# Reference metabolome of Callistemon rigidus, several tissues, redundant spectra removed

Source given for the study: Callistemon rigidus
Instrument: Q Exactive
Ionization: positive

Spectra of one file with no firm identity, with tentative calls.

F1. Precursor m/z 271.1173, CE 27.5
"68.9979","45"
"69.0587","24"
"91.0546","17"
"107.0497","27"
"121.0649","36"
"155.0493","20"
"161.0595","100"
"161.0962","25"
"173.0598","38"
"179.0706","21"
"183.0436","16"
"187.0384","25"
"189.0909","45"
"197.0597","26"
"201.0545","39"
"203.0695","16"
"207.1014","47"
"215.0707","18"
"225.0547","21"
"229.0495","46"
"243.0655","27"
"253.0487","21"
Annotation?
Best ion formula, uncertain: C13H19O6+. (p = 0.82).
Assigned peaks: 207.1014 C12H15O3+ loss of CH2O2 + H2O; 201.0545 C12H9O3+ loss of CH10O3; 189.0909 C12H13O2+ loss of CH6O4; 187.0384 C11H7O3+ loss of C2H12O3; 183.0436 C12H7O2+ loss of CH12O4; 179.0706 C10H11O3+ loss of C3H8O3; 173.0598 C11H9O2+ loss of C2H10O4; 161.0962 C11H13O+; 161.0595 C10H9O2+; 155.0493 C11H7O+; 121.0649 C8H9O+; 107.0497 C7H7O+; 91.0546 C7H7+; 68.9979 C3HO2+

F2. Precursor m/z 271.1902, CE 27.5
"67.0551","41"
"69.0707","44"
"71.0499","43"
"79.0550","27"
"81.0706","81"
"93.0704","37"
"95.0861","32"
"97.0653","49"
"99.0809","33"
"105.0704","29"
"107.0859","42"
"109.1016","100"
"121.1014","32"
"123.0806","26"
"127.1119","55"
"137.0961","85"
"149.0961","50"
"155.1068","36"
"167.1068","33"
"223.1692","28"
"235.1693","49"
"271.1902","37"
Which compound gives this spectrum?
Likely formula C15H26O4 ([M+H]+, ion C15H27O4+). (p = 0.72).
Assigned peaks: 271.1902 C15H27O4+ (precursor); 235.1693 C15H23O2+ loss of 2 H2O; 223.1692 C14H23O2+ loss of CH4O2; 167.1068 C10H15O2+; 155.1068 C9H15O2+; 149.0961 C10H13O+; 137.0961 C9H13O+; 127.1119 C8H15O+; 123.0806 C8H11O+; 121.1014 C9H13+; 109.1016 C8H13+; 107.0859 C8H11+; 105.0704 C8H9+; 99.0809 C6H11O+; 97.0653 C6H9O+; 95.0861 C7H11+; 93.0704 C7H9+; 81.0706 C6H9+; 79.0550 C6H7+; 71.0499 C4H7O+; 69.0707 C5H9+; 67.0551 C5H7+

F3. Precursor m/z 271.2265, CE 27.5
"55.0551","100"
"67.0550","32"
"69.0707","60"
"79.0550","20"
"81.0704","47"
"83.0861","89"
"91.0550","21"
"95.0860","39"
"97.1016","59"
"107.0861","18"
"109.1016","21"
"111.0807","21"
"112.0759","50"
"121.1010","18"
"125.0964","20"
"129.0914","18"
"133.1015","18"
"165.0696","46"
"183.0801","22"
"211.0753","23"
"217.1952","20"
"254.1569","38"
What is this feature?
Likely formula C16H30O3 ([M+H]+, ion C16H31O3+). (p = 0.84).
Assigned peaks: 217.1952 C16H25+ loss of 3 H2O; 133.1015 C10H13+; 129.0914 C7H13O2+; 125.0964 C8H13O+; 121.1010 C9H13+; 111.0807 C7H11O+; 109.1016 C8H13+; 107.0861 C8H11+; 97.1016 C7H13+; 95.0860 C7H11+; 91.0550 C7H7+; 83.0861 C6H11+; 81.0704 C6H9+; 79.0550 C6H7+; 69.0707 C5H9+; 67.0550 C5H7+; 55.0551 C4H7+

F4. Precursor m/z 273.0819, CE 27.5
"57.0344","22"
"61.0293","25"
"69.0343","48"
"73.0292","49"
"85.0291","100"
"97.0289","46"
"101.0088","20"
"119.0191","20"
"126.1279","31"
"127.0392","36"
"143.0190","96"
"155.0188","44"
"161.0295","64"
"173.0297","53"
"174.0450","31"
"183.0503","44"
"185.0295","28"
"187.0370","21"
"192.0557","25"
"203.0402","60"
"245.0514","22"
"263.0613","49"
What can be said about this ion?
Precursor loses C2H4 to 245.0514.

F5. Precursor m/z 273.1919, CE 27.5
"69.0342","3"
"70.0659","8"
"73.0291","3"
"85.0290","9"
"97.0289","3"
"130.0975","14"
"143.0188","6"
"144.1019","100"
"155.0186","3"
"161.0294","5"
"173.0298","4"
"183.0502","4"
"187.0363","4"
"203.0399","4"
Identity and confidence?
Low-mass fragments fit 144.1019 C7H14NO2+, 130.0975 C5H12N3O+. Formula candidates: C12H25N4O3+ 0.42.

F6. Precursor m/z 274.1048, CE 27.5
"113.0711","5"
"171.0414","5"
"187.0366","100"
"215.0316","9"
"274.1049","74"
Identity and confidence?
Best ion formula, uncertain: C13H17NNaO4+. (p = 0.52).
Assigned peaks: 274.1049 C13H17NNaO4+ (precursor); 215.0316 C10H8NaO4+ loss of C3H9N; 187.0366 C9H8NaO3+ loss of C4H9NO; 171.0414 C9H8NaO2+

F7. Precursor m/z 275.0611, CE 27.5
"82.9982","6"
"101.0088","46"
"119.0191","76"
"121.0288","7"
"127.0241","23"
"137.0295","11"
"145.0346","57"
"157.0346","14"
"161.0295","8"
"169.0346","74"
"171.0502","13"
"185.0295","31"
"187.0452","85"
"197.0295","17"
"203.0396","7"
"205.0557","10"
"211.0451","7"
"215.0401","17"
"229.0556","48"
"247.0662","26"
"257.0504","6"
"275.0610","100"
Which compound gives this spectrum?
Precursor loses CO to 247.0662, CH2O2 to 229.0556, C2H4O2 to 215.0401.

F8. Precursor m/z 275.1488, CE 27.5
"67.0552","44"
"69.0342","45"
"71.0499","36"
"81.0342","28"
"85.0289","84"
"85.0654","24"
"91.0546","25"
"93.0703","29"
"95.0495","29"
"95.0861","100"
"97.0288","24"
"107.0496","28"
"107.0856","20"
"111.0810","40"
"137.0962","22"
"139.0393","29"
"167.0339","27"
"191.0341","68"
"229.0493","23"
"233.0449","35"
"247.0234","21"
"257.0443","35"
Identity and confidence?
Best ion formula, uncertain: C13H23O6+. (p = 0.84).
Assigned peaks: 139.0393 C7H7O3+; 137.0962 C9H13O+; 111.0810 C7H11O+; 107.0856 C8H11+; 107.0496 C7H7O+; 97.0288 C5H5O2+; 95.0861 C7H11+; 95.0495 C6H7O+; 93.0703 C7H9+; 91.0546 C7H7+; 85.0654 C5H9O+; 85.0289 C4H5O2+; 81.0342 C5H5O+; 71.0499 C4H7O+; 69.0342 C4H5O+; 67.0552 C5H7+
Possible structures for C13H22O6 [M+H]+ (probability): C=C(C=CCOC1OC(CO)C(O)C(O)C1O)CC (14%); CC=CC(=CC)C1OC(CO)C(O)C(C(O)CO)O1 (3%); something else (83%)

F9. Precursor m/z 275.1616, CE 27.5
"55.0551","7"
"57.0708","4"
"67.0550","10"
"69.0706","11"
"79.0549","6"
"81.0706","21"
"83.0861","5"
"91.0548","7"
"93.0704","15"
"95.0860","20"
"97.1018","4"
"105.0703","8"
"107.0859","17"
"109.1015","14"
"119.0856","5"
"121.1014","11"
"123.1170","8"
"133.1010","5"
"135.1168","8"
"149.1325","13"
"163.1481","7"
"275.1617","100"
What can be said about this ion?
Best ion formula, uncertain: C15H24NaO3+. This spectrum alone may not be enough to confirm it. (p = 0.52).
Assigned peaks: 275.1617 C15H24NaO3+ (precursor); 163.1481 C12H19+; 149.1325 C11H17+; 135.1168 C10H15+; 133.1010 C10H13+; 123.1170 C9H15+; 121.1014 C9H13+; 119.0856 C9H11+; 109.1015 C8H13+; 107.0859 C8H11+; 105.0703 C8H9+; 97.1018 C7H13+; 95.0860 C7H11+; 93.0704 C7H9+; 91.0548 C7H7+; 83.0861 C6H11+; 81.0706 C6H9+; 79.0549 C6H7+; 69.0706 C5H9+; 67.0550 C5H7+; 57.0708 C4H9+; 55.0551 C4H7+

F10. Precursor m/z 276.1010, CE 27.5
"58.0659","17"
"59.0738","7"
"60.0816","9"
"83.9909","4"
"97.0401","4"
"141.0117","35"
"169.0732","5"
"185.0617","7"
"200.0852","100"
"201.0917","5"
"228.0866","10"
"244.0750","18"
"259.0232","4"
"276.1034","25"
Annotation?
Precursor loses CH4O to 244.0750. Formula candidates: C10H18N3O4S+ 0.45.

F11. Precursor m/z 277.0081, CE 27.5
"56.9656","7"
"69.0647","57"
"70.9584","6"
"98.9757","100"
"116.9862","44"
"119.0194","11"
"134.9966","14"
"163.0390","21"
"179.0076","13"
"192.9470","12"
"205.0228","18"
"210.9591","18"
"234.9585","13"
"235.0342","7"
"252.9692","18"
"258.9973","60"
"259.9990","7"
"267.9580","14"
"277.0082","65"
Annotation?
Likely calcium adduct ion: CaC4H13O11+. (p = 0.66)

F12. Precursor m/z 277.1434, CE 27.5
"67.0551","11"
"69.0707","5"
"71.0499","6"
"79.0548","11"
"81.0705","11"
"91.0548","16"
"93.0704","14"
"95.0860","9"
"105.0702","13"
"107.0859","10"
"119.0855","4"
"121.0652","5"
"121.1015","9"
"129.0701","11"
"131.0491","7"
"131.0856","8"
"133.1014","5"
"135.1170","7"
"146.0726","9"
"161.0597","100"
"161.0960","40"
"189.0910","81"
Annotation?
Likely formula C16H20O4 ([M+H]+, ion C16H21O4+). (p = 0.84).
Assigned peaks: 189.0910 C12H13O2+ loss of C4H8O2; 161.0960 C11H13O+; 161.0597 C10H9O2+; 135.1170 C10H15+; 133.1014 C10H13+; 131.0856 C10H11+; 131.0491 C9H7O+; 129.0701 C10H9+; 121.1015 C9H13+; 121.0652 C8H9O+; 119.0855 C9H11+; 107.0859 C8H11+; 105.0702 C8H9+; 95.0860 C7H11+; 93.0704 C7H9+; 91.0548 C7H7+; 81.0705 C6H9+; 79.0548 C6H7+; 71.0499 C4H7O+; 69.0707 C5H9+; 67.0551 C5H7+

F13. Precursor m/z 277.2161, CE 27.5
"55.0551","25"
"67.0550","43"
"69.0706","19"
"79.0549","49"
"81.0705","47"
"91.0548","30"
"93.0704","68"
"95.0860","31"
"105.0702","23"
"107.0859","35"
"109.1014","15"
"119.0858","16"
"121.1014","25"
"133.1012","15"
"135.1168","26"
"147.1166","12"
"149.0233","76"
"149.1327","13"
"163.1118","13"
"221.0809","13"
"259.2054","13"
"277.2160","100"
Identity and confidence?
The ion is C18H29O2+. (p = 1.00).
Assigned peaks: 277.2160 C18H29O2+ (precursor); 259.2054 C18H27O+ loss of H2O; 163.1118 C11H15O+; 149.1327 C11H17+; 147.1166 C11H15+; 135.1168 C10H15+; 133.1012 C10H13+; 121.1014 C9H13+; 119.0858 C9H11+; 109.1014 C8H13+; 107.0859 C8H11+; 105.0702 C8H9+; 95.0860 C7H11+; 93.0704 C7H9+; 91.0548 C7H7+; 81.0705 C6H9+; 79.0549 C6H7+; 69.0706 C5H9+; 67.0550 C5H7+; 55.0551 C4H7+

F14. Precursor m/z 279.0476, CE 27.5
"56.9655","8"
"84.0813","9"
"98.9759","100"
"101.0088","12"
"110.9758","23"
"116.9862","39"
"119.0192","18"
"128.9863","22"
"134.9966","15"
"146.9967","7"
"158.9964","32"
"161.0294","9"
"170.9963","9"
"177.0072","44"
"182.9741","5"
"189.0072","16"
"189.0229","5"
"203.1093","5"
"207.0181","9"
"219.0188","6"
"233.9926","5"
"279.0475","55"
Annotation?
Likely calcium adduct ion: CaC5H16N2O7Na+. (p = 0.68)

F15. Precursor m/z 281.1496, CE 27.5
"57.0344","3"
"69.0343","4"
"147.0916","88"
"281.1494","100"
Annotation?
Best ion formula, uncertain: C14H21N2O4+. (p = 0.77).
Assigned peaks: 281.1494 C14H21N2O4+ (precursor); 147.0916 C9H11N2+; 69.0343 C4H5O+
